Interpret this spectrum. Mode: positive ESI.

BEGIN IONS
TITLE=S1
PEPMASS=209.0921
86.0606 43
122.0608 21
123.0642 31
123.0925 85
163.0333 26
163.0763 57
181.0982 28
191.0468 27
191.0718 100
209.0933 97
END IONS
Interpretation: C10H13N2O3+; most likely C10H12N2O3 as [M+H]+. No structure assigned. (p = 0.76). CE 30.
Peak assignments: 209.0933 = C10H13N2O3+ precursor | 181.0982 = C9H13N2O2+ | 123.0925 = C7H11N2+ | 122.0608 = C7H8NO+ | 86.0606 = C4H8NO+

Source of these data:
Mass spectrometer: Thermo Orbitrap Exploris 480
Clinical group: healthy control
Extract: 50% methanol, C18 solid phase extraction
Material: feces
Sample metadata: condition: Control; chromatography: Reversed phase; CORTECS UPLC T3 (50 x 2.1mm, 1.6um)
Project: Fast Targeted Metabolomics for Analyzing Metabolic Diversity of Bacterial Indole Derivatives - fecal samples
